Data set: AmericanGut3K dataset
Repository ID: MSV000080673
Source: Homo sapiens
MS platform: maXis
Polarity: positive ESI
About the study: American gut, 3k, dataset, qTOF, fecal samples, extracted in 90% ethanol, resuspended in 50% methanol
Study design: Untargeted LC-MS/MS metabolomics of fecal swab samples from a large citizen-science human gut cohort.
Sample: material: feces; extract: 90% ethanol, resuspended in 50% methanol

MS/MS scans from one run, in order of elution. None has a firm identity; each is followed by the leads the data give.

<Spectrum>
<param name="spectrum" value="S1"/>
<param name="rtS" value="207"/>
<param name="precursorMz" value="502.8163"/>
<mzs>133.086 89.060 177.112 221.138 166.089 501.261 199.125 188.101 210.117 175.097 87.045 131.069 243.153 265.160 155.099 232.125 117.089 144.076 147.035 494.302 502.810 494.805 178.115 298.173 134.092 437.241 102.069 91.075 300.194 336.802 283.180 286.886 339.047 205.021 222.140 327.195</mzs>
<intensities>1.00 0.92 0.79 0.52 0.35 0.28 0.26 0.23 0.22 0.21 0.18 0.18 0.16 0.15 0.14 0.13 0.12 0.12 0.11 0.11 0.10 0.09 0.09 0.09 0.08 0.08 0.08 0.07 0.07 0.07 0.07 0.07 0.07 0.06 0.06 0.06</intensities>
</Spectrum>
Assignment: Formula: undetermined. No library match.

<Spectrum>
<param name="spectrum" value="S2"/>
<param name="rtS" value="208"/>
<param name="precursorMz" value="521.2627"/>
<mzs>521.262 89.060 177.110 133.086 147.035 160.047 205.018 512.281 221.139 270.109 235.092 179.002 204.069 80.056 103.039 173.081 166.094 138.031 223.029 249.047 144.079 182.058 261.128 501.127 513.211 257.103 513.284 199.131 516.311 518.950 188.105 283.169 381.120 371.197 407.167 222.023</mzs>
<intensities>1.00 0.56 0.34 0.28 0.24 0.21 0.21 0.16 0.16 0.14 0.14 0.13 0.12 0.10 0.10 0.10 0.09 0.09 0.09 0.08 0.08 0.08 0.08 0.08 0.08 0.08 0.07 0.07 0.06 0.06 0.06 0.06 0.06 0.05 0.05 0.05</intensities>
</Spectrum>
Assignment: Formula: undetermined. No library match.

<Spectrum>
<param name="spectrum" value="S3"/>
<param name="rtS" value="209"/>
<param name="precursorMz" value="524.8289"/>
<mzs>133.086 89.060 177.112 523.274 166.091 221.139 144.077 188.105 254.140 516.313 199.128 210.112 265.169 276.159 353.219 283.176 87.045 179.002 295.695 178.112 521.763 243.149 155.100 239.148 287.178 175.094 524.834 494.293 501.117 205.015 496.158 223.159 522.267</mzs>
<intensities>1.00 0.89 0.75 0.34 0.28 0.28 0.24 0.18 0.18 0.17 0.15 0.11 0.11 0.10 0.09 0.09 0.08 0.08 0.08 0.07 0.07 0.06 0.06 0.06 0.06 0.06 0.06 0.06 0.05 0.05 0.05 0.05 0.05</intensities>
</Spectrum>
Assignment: Formula: undetermined. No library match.

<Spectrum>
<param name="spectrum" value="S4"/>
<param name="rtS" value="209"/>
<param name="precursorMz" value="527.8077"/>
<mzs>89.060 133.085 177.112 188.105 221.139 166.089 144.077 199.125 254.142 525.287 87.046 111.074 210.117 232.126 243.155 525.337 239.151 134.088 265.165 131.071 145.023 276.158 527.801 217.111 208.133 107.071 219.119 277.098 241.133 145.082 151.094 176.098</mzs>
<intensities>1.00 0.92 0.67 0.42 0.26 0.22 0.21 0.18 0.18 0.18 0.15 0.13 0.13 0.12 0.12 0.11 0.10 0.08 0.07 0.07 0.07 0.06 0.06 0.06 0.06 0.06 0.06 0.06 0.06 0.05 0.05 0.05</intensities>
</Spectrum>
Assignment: Formula: undetermined. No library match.

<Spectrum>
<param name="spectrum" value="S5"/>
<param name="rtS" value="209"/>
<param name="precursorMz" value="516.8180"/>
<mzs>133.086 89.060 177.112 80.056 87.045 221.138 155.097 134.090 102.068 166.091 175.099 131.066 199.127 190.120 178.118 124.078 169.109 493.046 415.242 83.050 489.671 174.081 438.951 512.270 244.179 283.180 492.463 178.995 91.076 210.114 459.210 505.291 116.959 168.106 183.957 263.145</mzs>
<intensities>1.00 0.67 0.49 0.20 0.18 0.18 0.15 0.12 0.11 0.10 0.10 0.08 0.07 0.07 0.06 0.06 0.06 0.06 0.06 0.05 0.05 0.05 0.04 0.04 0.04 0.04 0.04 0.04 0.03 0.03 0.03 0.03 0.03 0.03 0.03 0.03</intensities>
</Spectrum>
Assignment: Formula: undetermined. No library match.

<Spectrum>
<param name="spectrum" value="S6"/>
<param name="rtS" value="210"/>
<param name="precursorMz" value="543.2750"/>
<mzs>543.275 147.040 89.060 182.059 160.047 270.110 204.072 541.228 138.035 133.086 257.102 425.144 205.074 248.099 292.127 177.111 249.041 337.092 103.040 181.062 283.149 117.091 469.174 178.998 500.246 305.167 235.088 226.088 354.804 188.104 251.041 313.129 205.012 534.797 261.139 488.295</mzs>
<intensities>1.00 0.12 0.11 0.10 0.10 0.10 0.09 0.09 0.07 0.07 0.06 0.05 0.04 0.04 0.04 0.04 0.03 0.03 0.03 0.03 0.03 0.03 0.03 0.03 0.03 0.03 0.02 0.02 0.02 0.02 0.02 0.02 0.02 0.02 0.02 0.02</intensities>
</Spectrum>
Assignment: Formula: undetermined. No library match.

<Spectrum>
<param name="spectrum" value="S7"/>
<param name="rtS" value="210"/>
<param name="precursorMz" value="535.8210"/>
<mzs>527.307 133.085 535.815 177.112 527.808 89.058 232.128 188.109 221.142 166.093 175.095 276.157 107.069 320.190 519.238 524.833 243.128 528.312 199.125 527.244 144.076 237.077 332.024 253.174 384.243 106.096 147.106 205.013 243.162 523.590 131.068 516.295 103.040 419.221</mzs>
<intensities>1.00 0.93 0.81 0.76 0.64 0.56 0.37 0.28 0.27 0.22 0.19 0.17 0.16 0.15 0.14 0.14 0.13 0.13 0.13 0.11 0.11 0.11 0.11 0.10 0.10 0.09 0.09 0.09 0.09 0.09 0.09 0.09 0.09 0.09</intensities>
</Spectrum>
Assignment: Formula: undetermined. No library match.

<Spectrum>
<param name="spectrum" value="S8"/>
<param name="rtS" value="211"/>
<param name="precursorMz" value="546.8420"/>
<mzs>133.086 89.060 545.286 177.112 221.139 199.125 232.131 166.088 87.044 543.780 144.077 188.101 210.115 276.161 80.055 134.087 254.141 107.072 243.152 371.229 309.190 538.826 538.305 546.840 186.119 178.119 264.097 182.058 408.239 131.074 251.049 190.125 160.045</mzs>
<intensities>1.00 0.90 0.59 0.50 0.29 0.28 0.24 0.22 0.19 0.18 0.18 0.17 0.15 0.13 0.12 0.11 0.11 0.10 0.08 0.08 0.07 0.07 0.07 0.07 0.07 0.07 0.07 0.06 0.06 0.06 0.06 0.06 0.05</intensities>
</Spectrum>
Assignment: Formula: undetermined. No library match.

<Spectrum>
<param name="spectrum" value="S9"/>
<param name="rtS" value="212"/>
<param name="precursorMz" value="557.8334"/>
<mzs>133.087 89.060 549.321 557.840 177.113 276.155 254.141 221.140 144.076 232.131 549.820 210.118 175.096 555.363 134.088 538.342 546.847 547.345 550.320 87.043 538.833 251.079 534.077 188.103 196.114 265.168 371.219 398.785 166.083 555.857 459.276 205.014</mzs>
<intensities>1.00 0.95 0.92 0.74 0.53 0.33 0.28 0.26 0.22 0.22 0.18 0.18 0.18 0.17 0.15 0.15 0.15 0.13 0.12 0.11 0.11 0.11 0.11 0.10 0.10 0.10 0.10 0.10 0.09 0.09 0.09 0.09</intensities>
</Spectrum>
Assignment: Formula: undetermined. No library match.

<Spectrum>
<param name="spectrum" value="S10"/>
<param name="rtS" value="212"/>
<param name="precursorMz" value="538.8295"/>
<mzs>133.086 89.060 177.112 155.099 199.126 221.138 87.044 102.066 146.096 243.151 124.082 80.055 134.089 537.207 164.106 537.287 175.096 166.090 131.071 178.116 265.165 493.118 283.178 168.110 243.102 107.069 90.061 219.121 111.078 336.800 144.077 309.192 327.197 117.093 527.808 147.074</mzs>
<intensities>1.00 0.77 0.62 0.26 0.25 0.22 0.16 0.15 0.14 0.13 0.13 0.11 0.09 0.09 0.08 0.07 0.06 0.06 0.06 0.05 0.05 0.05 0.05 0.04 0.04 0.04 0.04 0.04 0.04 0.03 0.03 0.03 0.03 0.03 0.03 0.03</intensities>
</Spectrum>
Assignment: Formula: undetermined. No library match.

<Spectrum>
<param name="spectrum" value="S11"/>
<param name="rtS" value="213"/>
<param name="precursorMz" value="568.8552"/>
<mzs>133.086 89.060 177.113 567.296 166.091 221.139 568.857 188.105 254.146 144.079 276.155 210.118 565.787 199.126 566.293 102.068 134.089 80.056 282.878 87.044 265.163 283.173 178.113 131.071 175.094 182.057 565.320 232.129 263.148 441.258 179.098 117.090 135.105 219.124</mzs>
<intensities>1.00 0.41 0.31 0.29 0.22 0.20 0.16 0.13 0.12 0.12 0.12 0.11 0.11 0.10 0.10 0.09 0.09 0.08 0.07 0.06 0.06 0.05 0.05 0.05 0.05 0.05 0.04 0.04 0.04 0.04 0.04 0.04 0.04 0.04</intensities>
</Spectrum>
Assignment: Formula: undetermined. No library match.

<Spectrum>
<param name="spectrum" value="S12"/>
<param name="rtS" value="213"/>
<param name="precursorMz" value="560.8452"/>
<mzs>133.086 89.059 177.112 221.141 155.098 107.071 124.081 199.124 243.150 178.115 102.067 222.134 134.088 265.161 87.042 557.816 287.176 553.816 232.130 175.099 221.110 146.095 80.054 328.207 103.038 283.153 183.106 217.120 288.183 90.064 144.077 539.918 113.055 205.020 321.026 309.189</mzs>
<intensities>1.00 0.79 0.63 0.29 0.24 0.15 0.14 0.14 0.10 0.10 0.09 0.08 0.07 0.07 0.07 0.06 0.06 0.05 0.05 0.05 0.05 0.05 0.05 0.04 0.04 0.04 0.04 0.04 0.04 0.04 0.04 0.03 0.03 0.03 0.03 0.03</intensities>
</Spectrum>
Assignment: Formula: undetermined. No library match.

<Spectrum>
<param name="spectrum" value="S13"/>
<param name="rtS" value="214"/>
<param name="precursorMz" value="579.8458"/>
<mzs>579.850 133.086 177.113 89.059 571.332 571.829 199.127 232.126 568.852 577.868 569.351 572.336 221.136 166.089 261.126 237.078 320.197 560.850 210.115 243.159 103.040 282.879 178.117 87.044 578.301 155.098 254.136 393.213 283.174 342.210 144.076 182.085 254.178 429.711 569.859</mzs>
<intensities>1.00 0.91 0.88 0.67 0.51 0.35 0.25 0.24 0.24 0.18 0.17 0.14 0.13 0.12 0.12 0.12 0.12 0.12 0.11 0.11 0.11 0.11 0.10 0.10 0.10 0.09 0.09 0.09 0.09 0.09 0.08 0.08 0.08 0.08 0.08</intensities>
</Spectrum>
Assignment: Formula: undetermined. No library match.

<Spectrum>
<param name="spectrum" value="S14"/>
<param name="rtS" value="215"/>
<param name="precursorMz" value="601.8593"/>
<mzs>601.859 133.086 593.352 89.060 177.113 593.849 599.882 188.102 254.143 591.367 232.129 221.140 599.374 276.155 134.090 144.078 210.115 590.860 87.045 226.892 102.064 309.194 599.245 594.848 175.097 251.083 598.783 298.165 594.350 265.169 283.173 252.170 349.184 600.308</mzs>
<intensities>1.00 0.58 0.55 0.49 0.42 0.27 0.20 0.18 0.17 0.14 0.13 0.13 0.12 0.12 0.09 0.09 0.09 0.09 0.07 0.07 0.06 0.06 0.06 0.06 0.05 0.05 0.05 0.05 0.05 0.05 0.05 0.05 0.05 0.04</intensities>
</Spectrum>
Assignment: Formula: undetermined. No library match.

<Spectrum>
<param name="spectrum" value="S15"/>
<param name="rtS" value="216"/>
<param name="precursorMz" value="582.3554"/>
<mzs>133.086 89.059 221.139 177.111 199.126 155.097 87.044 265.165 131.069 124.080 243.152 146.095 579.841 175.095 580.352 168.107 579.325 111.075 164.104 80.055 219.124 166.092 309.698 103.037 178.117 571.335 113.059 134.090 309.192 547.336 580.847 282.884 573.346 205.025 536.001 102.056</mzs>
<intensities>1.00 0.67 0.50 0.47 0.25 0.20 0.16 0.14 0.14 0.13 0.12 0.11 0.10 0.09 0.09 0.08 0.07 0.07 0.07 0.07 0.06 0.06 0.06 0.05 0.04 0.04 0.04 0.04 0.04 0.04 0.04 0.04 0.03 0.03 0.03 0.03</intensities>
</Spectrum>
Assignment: Formula: undetermined. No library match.

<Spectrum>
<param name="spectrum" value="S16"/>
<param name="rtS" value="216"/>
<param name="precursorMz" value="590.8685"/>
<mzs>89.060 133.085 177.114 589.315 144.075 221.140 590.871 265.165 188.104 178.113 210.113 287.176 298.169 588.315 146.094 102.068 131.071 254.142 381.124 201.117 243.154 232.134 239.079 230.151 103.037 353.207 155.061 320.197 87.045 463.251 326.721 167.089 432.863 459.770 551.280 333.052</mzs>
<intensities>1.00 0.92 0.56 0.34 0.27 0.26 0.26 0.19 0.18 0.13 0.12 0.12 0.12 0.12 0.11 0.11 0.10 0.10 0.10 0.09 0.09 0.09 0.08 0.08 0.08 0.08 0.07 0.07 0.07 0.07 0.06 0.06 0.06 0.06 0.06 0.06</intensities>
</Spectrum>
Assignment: Formula: undetermined. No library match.
